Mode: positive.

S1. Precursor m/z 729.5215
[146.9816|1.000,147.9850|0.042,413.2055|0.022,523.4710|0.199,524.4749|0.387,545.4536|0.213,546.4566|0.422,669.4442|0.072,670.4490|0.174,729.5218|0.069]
Probably PC 30:0, C38H76NO8P, as [M+Na]+. What was isolated is the M+1 isotope of that ion. Confidence 0.71. Eluted at 3068 s.

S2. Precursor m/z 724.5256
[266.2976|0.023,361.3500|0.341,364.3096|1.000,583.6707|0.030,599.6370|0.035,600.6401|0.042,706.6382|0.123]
Composition C41H75NO7P+; not identified further. Class: Glycerophospholipids. A better scan would help confirm this. Confidence 0.98. Eluted at 3358 s.

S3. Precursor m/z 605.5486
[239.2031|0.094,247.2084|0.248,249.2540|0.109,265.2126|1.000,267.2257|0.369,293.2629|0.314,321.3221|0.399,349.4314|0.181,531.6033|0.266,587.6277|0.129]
Composition C39H73O4+; not identified further. A better scan would help confirm this. Much of the strong signal is not assigned to this ion. Eluted at 3141 s.

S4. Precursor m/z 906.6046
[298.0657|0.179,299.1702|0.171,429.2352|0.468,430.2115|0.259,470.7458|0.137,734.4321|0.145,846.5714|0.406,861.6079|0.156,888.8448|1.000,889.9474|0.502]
Ion formula probably C47H89NO13P+. Much of the strong signal is not assigned to this ion. Eluted at 3153 s.

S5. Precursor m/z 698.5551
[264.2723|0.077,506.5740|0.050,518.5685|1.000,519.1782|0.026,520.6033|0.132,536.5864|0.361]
Composition C40H76NO8+; not identified further. A better scan would help confirm this. Eluted at 3054 s.

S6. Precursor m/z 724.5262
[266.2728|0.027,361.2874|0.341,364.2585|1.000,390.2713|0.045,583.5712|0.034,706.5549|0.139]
Ion formula probably C41H75NO7P+. Eluted at 3296 s.

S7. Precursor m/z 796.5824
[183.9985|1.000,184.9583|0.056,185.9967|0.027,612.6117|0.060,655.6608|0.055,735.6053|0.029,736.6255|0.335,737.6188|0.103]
Ion formula probably C45H83NO8P+. A better scan would help confirm this. Eluted at 3281 s.

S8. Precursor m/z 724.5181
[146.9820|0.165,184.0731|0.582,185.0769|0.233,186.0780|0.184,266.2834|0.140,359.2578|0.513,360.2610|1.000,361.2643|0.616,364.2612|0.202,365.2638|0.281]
Ion formula probably C41H73NO7P+. What was isolated is the M+2 isotope of that ion. Confidence 0.70. Eluted at 3188 s.

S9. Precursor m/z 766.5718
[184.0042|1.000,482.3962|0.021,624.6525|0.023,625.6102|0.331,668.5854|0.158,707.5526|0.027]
Ion formula probably C44H81NO7P+. A better scan would help confirm this. Eluted at 3203 s.

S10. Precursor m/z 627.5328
[91.0538|0.195 <C7H7+>,93.0694|0.140 <C7H9+>,95.0852|0.309 <C7H11+>,105.0696|0.159 <C8H9+>,109.1009|0.196 <C8H13+>,119.0854|0.224 <C9H11+>,133.1011|0.168 <C10H13+>,203.1793|0.184 <C15H23+>,341.3045|1.000 <C21H41O3+>,627.5331|0.445 <C41H71O4+ precursor>]
Ion formula probably C41H71O4+. Eluted at 3052 s.

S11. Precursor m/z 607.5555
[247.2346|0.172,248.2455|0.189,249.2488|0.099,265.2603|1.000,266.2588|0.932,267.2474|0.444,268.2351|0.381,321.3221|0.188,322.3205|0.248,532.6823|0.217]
Ion formula probably C39H73O4+. What was isolated is the M+2 isotope of that ion. Eluted at 3161 s.

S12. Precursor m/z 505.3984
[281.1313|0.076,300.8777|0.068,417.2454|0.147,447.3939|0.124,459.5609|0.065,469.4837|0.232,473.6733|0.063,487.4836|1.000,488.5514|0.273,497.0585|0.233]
Ion formula probably C30H53N2O4+. A better scan would help confirm this. Much of the strong signal is not assigned to this ion. Eluted at 3114 s.

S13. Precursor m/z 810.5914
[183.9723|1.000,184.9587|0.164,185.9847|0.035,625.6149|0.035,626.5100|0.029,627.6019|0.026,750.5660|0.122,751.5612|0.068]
Ion formula probably C46H83NO8P+. What was isolated is the M+2 isotope of that ion. Eluted at 3257 s.

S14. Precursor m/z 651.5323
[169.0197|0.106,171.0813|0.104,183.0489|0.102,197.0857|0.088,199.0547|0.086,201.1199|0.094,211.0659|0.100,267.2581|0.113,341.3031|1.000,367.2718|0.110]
Composition C43H71O4+; not identified further. A better scan would help confirm this. Eluted at 3376 s.

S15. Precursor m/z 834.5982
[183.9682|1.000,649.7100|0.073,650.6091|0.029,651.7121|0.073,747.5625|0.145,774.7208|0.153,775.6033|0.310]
Ion formula probably C48H85NO8P+. Much of the strong signal is not assigned to this ion. Eluted at 3293 s.

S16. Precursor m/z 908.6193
[359.2857|0.083,364.3981|0.249,561.6115|0.072,579.4764|0.069,722.5995|1.000 <C44H83O5P+•>,723.7445|0.240,848.5756|0.163 <C45H85O12P+•>,849.7475|0.083,890.8109|0.262,891.7249|0.088]
C47H91NO13P+; most likely C47H87O13P as [M+NH4]+. No structure assigned. A better scan would help confirm this. Confidence 0.75. Eluted at 3205 s.

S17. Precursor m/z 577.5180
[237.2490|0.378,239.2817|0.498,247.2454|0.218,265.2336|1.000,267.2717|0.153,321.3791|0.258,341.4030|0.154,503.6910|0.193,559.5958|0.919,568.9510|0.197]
Composition C37H69O4+; not identified further. A better scan would help confirm this. Much of the strong signal is not assigned to this ion. Eluted at 3049 s.

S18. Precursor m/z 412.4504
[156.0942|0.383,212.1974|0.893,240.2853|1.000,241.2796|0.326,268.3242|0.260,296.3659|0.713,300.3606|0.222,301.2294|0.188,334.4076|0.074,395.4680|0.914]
Composition C27H58NO+; not identified further. A better scan would help confirm this. Much of the strong signal is not assigned to this ion. Eluted at 3129 s.

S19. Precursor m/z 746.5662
[184.0004|1.000 <C3H7NO6P+>,339.4214|0.024,362.3517|0.020,364.2879|0.030,386.2572|0.023,604.6584|0.027,605.6389|0.050,622.6484|0.083,702.5689|0.127,703.6011|0.174]
Ion formula probably C41H81NO8P+. A better scan would help confirm this. Confidence 0.68. Eluted at 3193 s.

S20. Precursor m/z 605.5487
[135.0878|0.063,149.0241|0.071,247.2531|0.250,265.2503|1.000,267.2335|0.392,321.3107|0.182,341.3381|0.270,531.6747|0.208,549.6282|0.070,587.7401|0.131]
Ion formula probably C39H73O4+. Eluted at 3268 s.

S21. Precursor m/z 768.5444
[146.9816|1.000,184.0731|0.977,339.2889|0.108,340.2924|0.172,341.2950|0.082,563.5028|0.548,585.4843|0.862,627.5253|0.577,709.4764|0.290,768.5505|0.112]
Neutral losses: C2H8NO4P to 627.5253. Eluted at 3233 s.

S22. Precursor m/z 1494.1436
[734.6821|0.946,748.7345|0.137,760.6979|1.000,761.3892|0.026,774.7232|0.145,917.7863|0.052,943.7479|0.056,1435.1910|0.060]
Ion formula probably C80H164N2NaO16P2+. Another ion of the same compound would help confirm this. Much of the strong signal is not assigned to this ion. Eluted at 3308 s.

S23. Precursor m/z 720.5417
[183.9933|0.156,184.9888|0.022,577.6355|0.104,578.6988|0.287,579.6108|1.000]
Ion formula probably C39H77NO8P+. What was isolated is the M+2 isotope of that ion. Eluted at 3365 s.

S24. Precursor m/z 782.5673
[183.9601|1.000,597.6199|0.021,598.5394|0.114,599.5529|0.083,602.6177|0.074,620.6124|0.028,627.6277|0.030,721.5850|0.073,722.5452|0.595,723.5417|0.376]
Ion formula probably C44H81NO8P+. Much of the strong signal is not assigned to this ion. Eluted at 3263 s.

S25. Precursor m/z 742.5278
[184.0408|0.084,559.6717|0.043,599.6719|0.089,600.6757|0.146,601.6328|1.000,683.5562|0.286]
Ion formula probably C41H75NO8P+. What was isolated is the M+2 isotope of that ion. Eluted at 3217 s.

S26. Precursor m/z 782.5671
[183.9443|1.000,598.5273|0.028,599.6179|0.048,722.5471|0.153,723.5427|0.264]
Ion formula probably C44H81NO8P+. Much of the strong signal is not assigned to this ion. Eluted at 3136 s.

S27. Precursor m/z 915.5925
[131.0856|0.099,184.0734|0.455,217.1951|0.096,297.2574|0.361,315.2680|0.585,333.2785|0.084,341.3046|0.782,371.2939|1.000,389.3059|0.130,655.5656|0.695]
By mass alone: 131.0856 C10H11+. Eluted at 3156 s.

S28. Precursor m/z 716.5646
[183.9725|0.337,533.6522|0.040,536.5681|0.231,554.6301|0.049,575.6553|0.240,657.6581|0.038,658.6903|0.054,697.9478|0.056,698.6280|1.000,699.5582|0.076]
Ion formula probably C40H78NO9+. A better scan would help confirm this. Much of the strong signal is not assigned to this ion. Eluted at 3055 s.

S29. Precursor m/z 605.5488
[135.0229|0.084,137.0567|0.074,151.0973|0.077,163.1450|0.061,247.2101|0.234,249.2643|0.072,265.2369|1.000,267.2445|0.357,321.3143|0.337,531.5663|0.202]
Ion formula probably C39H73O4+. Much of the strong signal is not assigned to this ion. Eluted at 3202 s.

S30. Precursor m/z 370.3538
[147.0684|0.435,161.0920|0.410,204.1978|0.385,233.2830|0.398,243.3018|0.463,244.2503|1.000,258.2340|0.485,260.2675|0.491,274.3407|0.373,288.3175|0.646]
By mass alone: 161.0920 C6H13N2O3+. Eluted at 3093 s.

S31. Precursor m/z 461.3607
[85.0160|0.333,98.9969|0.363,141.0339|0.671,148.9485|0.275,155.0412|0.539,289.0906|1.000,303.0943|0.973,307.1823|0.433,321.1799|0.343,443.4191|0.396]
Composition C29H49O4+; not identified further. A better scan would help confirm this. Much of the strong signal is not assigned to this ion. Eluted at 3090 s.

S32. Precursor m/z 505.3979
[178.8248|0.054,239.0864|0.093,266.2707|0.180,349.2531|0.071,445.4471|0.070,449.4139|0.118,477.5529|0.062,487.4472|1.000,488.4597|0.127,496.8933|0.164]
Ion formula probably C30H53N2O4+. A better scan would help confirm this. Much of the strong signal is not assigned to this ion. Eluted at 3227 s.

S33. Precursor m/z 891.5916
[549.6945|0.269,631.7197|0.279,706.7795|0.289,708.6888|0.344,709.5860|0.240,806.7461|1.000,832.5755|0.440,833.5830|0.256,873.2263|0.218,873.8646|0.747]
Ion formula probably C47H88O13P+. Another ion of the same compound would help confirm this. Much of the strong signal is not assigned to this ion. Eluted at 3260 s.

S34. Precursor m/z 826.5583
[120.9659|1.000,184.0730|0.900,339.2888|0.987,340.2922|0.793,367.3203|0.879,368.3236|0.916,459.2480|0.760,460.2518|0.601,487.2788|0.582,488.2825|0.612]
Composition C45H81NO10P+; not identified further. A better scan would help confirm this. Eluted at 3091 s.

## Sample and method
Species: Homo sapiens
Instrument: LTQ Orbitrap Velos
Study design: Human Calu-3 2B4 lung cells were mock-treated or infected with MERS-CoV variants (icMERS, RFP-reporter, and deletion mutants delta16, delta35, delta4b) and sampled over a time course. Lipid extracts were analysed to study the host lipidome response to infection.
Sample metadata: material: Calu-3 2B4 cells; time: 7 hours; method: lipidomics, positive mode; treatment: mock infection
Dataset: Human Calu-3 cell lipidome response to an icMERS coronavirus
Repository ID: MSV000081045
